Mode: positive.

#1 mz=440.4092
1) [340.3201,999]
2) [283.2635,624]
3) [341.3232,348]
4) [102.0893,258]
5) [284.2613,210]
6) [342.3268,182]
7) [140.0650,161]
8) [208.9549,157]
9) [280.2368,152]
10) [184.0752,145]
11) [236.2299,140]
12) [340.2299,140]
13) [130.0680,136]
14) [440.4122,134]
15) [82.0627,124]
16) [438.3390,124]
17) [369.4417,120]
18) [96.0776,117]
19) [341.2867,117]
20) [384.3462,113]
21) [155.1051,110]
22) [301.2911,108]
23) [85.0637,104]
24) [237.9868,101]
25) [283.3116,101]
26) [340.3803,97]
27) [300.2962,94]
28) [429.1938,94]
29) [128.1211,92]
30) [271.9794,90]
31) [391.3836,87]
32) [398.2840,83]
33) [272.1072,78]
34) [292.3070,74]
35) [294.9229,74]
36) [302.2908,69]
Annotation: Composition C27H54NO3+; not identified further. A better scan would help confirm this. Observed at 7.6 min.

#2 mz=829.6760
1) [184.0733,999]
2) [829.6777,163] <C47H94N2O7P+ (precursor)>
3) [117.1070,117]
4) [252.2675,113] <C17H34N+>
5) [551.5054,113]
6) [514.3984,104] <C29H57NO4P+>
7) [264.2719,103]
8) [708.5021,103]
9) [418.2852,101]
10) [712.8739,101]
11) [394.3269,99] <C24H44NO3+>
12) [725.4437,99]
13) [86.0963,97] <C5H12N+>
14) [776.4444,97]
15) [240.2493,94]
16) [155.1720,92]
17) [649.6550,92]
18) [745.4537,92]
19) [184.1663,90]
20) [552.5175,90]
21) [577.5257,90]
22) [447.1981,88]
23) [689.6453,88]
24) [811.7264,88]
25) [185.0729,87]
26) [703.2314,87]
27) [121.0984,83]
28) [280.2635,83] <C18H34NO+>
29) [575.5068,83]
30) [767.5192,83]
31) [521.5101,81]
32) [687.6329,81]
33) [688.6235,81] <C44H82NO4+ loss of C3H12NO3P>
34) [542.4942,80]
35) [628.7539,80]
36) [471.2812,78]
Annotation: A weak lead: SM 42:2;O3, C47H93N2O7P, [M+H]+. A better scan would help confirm this. Observed at 7.2 min.

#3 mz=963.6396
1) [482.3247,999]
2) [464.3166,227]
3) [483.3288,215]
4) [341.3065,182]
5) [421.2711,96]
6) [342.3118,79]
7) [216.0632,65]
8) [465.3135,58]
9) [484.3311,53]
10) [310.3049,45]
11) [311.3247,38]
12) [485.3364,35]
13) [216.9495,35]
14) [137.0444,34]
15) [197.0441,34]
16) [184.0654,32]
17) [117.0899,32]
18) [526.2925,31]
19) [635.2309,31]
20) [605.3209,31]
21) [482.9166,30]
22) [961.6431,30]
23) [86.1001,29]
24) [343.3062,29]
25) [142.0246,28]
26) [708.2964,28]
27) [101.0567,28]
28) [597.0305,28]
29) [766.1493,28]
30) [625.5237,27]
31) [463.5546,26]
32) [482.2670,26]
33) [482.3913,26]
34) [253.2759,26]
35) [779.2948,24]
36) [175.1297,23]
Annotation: Tentative composition C46H97N2O14P2+. A better scan would help confirm this. Observed at 7.3 min.

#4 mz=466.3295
1) [294.3162,999] <C20H40N+ loss of C3H9O6P>
2) [295.3175,288]
3) [312.3196,227]
4) [95.0832,187]
5) [296.3221,148]
6) [168.0369,147]
7) [142.0222,142]
8) [448.3165,124] <C23H47NO5P+ loss of H2O>
9) [392.2887,121] <C20H43NO4P+ loss of C3H6O2>
10) [449.3269,116]
11) [463.3130,107]
12) [125.0103,103]
13) [81.0663,101]
14) [98.0956,101] <C6H12N+>
15) [124.1184,94]
16) [201.1444,93]
17) [81.0287,89]
18) [89.0608,89]
19) [155.0100,89] <C3H8O5P+>
20) [320.2271,89]
21) [98.9814,87]
22) [461.2242,87]
23) [121.0657,83] <C8H9O+>
24) [393.2969,83]
25) [271.1799,82]
26) [184.8871,80]
27) [157.0819,79]
28) [185.0683,79]
29) [191.9815,79]
30) [313.3264,79]
31) [225.0569,77]
32) [125.1126,76]
33) [312.3528,75]
34) [211.0894,72]
35) [466.3289,72] <C23H49NO6P+ (precursor)>
36) [172.0260,70]
Annotation: A weak lead: LPE O-18:1, C23H48NO6P, [M+H]+. Observed at 7.6 min.

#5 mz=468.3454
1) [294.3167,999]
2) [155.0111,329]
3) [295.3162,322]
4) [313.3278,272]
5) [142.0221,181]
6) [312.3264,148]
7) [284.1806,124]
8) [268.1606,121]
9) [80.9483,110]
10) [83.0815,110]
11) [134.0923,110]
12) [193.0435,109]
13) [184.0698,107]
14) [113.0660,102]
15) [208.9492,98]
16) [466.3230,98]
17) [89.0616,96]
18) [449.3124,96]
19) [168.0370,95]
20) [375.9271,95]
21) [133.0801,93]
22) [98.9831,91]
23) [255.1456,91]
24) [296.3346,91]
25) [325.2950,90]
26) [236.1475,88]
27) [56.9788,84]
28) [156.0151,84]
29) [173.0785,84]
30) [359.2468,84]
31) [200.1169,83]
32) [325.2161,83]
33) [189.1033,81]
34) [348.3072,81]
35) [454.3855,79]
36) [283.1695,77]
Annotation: A weak lead: LPE O-18:0, C23H50NO6P, [M+H]+. Observed at 7.6 min.

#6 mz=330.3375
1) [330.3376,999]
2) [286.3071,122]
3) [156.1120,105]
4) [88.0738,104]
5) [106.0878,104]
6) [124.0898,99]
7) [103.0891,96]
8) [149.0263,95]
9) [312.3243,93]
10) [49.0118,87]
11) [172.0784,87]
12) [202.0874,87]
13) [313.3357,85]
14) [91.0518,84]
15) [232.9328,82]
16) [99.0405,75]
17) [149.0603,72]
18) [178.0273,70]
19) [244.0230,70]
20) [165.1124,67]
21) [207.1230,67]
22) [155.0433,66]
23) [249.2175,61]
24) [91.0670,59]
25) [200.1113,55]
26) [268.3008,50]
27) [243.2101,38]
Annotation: Tentative composition C20H44NO2+. Observed at 6.9 min.

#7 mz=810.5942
1) [184.0726,999]
2) [810.6042,215] <C46H85NO8P+ (precursor)>
3) [625.2303,160]
4) [115.0809,131]
5) [337.2704,131] <C21H37O3+>
6) [451.3189,129] <C23H48O6P+>
7) [504.4075,129]
8) [627.5244,126]
9) [146.9828,124] <C4H4O4P+>
10) [797.7479,124]
11) [206.0544,122]
12) [605.5518,120] <C39H73O4+>
13) [697.5450,120]
14) [418.0090,118]
15) [626.4984,116]
16) [168.0681,112]
17) [203.0012,110]
18) [395.1683,110]
19) [572.4402,107] <C32H63NO5P+>
20) [625.5086,107]
21) [185.0772,105]
22) [487.2606,103]
23) [740.2963,103]
24) [263.1971,101]
25) [397.2852,101]
26) [147.9822,99]
27) [246.1049,99]
28) [696.3590,97]
29) [511.2028,95]
30) [551.7238,95]
31) [807.6091,93]
32) [589.3953,89]
33) [666.4878,89]
34) [795.8177,89]
35) [483.2758,86]
36) [525.2212,86]
Annotation: A weak lead: PC 38:4, C46H84NO8P, [M+H]+. A better scan would help confirm this. Observed at 7.0 min.

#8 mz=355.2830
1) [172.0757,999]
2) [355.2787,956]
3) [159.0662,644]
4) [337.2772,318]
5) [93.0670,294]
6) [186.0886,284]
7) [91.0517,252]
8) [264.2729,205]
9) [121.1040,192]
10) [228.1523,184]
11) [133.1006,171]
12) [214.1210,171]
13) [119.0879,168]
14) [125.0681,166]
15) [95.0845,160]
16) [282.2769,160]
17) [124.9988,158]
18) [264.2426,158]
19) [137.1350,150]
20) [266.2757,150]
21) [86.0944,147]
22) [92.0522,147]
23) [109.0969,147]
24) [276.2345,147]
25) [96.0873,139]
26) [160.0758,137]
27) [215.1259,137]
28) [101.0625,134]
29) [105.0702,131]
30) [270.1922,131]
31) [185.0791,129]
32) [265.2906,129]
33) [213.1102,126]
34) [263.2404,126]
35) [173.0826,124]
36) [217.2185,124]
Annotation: Tentative composition C21H39O4+. Observed at 8.0 min.

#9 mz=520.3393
1) [184.0752,999]
2) [86.0935,185]
3) [313.2711,184] <C19H37O3+>
4) [104.1069,161] <C5H14NO+>
5) [520.3367,111] <C26H51NO7P+ (precursor)>
6) [109.0834,97]
7) [380.8455,91]
8) [80.0991,86]
9) [217.1073,85]
10) [459.2578,82]
11) [124.9973,79]
12) [272.2975,79]
13) [401.2370,76]
14) [149.0189,74]
15) [400.9662,72]
16) [458.1729,71]
17) [95.0818,69]
18) [339.2961,69]
19) [146.9825,68] <C4H4O4P+>
20) [279.7046,68]
21) [391.1202,68]
22) [166.0841,66]
23) [185.0775,66]
24) [212.0408,66]
25) [172.1252,63]
26) [397.1740,63]
27) [476.3088,62] <C24H47NO6P+ loss of C2H4O>
28) [483.7955,62]
29) [105.1071,61]
30) [127.0837,61]
31) [202.1099,61]
32) [239.2366,61] <C16H31O+>
33) [156.0697,59]
34) [241.0078,59]
35) [162.0512,58]
36) [279.2826,58]
Annotation: A weak lead: LPC 18:2, C26H50NO7P, [M+H]+. Observed at 6.7 min.

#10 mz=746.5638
1) [184.0737,999]
2) [603.5289,308]
3) [604.5364,255] <C35H75NO4P+ loss of C6H6O4>
4) [605.5441,241]
5) [89.0593,156]
6) [577.5198,136]
7) [547.3279,128]
8) [606.5538,127] <C35H77NO4P+ loss of C6H4O4>
9) [264.2654,102] <C18H34N+>
10) [602.5340,100]
11) [133.0874,95]
12) [501.3268,85]
13) [601.5392,85]
14) [177.1107,80]
15) [251.0722,79]
16) [177.1610,78]
17) [185.0780,78]
18) [311.3014,78]
19) [81.0699,76] <C6H9+>
20) [186.1191,76]
21) [168.0653,73] <C8H10NO3+>
22) [576.5801,73]
23) [120.9652,71]
24) [455.2375,71]
25) [603.0482,71]
26) [109.0959,69]
27) [575.4971,68] <C37H67O4+ loss of C4H14NO4P>
28) [544.3430,67]
29) [631.9578,66]
30) [744.4714,65]
31) [96.0854,64]
32) [204.1809,64]
33) [265.1709,62]
34) [545.2895,62]
35) [367.3167,61] <C23H43O3+>
36) [561.3130,61]
Annotation: Tentative composition C41H81NO8P+. Observed at 7.7 min.

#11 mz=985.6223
1) [482.3232,999]
2) [504.3047,624]
3) [505.3044,260]
4) [301.1378,206]
5) [341.3021,176]
6) [364.2848,162]
7) [464.3164,154]
8) [506.3208,132]
9) [342.3047,127]
10) [216.0690,117]
11) [646.2449,115]
12) [483.3763,113]
13) [644.5986,107]
14) [835.4633,105]
15) [845.5485,103]
16) [483.3187,98]
17) [104.1068,91] <C5H14NO+>
18) [340.9639,91]
19) [488.3362,88]
20) [341.3418,86] <C22H45O2+>
21) [628.1014,86]
22) [645.5377,86]
23) [662.9924,86]
24) [443.2611,85]
25) [797.0911,85]
26) [462.2604,83]
27) [678.1464,83]
28) [288.1048,81]
29) [319.2146,81]
30) [444.2313,81]
31) [482.3891,81]
32) [691.2644,81]
33) [443.3686,79]
34) [592.5604,79]
35) [753.6009,79]
36) [216.9230,76]
Annotation: Tentative composition C46H96N2NaO14P2+. A better scan would help confirm this. Observed at 7.4 min.

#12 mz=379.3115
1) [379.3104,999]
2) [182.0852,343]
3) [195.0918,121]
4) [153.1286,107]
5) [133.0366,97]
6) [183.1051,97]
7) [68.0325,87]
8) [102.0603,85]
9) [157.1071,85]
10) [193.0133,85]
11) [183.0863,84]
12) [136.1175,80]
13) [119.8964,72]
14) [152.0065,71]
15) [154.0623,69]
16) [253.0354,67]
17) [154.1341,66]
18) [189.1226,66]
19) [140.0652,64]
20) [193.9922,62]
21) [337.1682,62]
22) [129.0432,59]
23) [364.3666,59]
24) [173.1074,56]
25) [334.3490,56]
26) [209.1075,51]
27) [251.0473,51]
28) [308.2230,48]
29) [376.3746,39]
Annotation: Tentative composition C24H40N2Na+. A better scan would help confirm this. Observed at 7.9 min.

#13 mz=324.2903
1) [264.2690,999] <C18H34N+ loss of C2H4O2>
2) [252.2670,159] <C17H34N+ loss of C3H4O2>
3) [265.2693,150]
4) [81.0700,117] <C6H9+>
5) [121.0990,103]
6) [95.0710,100]
7) [218.1573,99]
8) [271.1901,96]
9) [82.0627,93]
10) [79.0529,91] <C6H7+>
11) [172.0722,82]
12) [98.0577,77]
13) [218.0605,74]
14) [107.0830,73]
15) [159.0665,71]
16) [192.9636,71]
17) [231.0889,70]
18) [96.0894,69]
19) [247.0632,69]
20) [140.9959,65]
21) [153.0031,63]
22) [162.0539,63]
23) [198.0829,63]
24) [289.2159,59]
25) [135.1174,58] <C10H15+ loss of C10H23NO2>
26) [284.2377,54]
27) [223.0822,52]
28) [264.3044,48]
29) [151.0790,47]
30) [253.2694,44]
31) [265.9421,44]
32) [268.2943,43]
33) [205.0683,41]
34) [205.0939,37]
35) [252.9216,33]
Annotation: Composition C20H38NO2+; not identified further. Likely class: Sphingolipids. Observed at 7.4 min.

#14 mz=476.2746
1) [433.2314,999] <C19H39NaO7P+ loss of C2H5N>
2) [313.2751,472] <C19H37O3+ loss of C2H7NNaO4P>
3) [434.2345,162]
4) [415.2184,158] <C19H37NaO6P+ loss of C2H7NO>
5) [195.0042,148]
6) [314.2839,122]
7) [354.2809,96]
8) [416.2370,96]
9) [375.9770,92]
10) [171.1293,90]
11) [383.0909,85]
12) [353.2611,82]
13) [327.2480,81] <C17H36NaO4+ loss of C4H8NO3P>
14) [394.3543,81]
15) [476.2733,80] <C21H44NNaO7P+ (precursor)>
16) [137.0419,76]
17) [270.0191,76]
18) [251.0406,74]
19) [152.0136,73]
20) [268.8575,73]
21) [265.1223,72]
22) [218.0837,71]
23) [239.2365,69] <C16H31O+>
24) [108.8862,68]
25) [258.2506,68]
26) [314.9737,68]
27) [154.1312,67]
28) [251.1194,67]
29) [312.1893,67]
30) [415.2981,67]
31) [138.0514,65] <C5H9NNaO2+>
32) [236.9728,65]
33) [247.1441,65]
34) [435.2479,65]
35) [437.2450,65]
36) [268.0466,64]
Annotation: A weak lead: LPE 16:0, C21H44NO7P, [M+Na]+. Observed at 6.7 min.

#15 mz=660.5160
1) [319.2273,999] <C20H31O3+>
2) [320.2270,502]
3) [365.2868,254] <C19H41O6+>
4) [364.2862,247] <C22H38NO3+>
5) [133.0879,138]
6) [487.2810,119]
7) [129.1379,117]
8) [313.2370,117] <C18H33O4+>
9) [657.3127,116]
10) [374.1640,114]
11) [181.1226,107] <C11H17O2+>
12) [235.8757,100]
13) [450.1202,98]
14) [526.2866,98]
15) [488.2968,97]
16) [89.0578,95]
17) [191.1838,93]
18) [317.2003,93]
19) [343.2212,93]
20) [598.2935,88]
21) [248.0733,86]
22) [385.1872,86]
23) [87.0433,83] <C4H7O2+>
24) [341.2061,79]
25) [363.2896,79] <C23H39O3+>
26) [365.3422,79] <C24H45O2+>
27) [453.1128,79]
28) [262.1434,78] <C15H20NO3+>
29) [285.9628,78]
30) [621.2797,78]
31) [249.1076,76]
32) [298.0686,76]
33) [542.2350,76]
34) [98.0616,74]
35) [321.2385,74] <C20H33O3+>
36) [321.2741,74]
Annotation: Tentative composition C40H70NO6+. A better scan would help confirm this. Observed at 7.4 min.

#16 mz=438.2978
1) [266.2840,999] <C18H36N+ loss of C3H9O6P>
2) [267.2861,209]
3) [84.0793,207] <C5H10N+>
4) [116.0725,155]
5) [284.2951,133] <C18H38NO+ loss of C3H7O5P>
6) [420.2879,130] <C21H43NO5P+ loss of H2O>
7) [286.9116,122]
8) [158.0827,115]
9) [233.9137,115]
10) [339.2408,104]
11) [438.3025,104]
12) [128.0649,103]
13) [140.0649,101]
14) [305.0136,101]
15) [285.3581,97]
16) [377.2388,97]
17) [324.2096,95]
18) [385.1716,95]
19) [109.1001,92] <C8H13+>
20) [274.9281,88]
21) [164.9285,85]
22) [313.2019,83]
23) [331.0928,83]
24) [378.3477,83]
25) [184.0882,81]
26) [299.2848,79]
27) [176.1122,77]
28) [423.3539,76]
29) [364.2560,74]
30) [216.1800,72]
31) [351.1735,61]
32) [267.7084,56]
33) [296.3141,56]
34) [404.3210,54]
35) [162.9458,49]
36) [243.8243,49]
Annotation: A weak lead: LPE O-16:1, C21H44NO6P, [M+H]+. Observed at 6.9 min.

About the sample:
Species named by the depositors: Homo sapiens
Mass spectrometer: maXis
Study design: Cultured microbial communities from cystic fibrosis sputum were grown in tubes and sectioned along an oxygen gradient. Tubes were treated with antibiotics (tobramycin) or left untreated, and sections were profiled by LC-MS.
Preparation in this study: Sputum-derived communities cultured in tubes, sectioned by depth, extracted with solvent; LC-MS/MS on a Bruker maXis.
Sample metadata: material: sputum culture section
Data set: 3D WinCF Tubes
MassIVE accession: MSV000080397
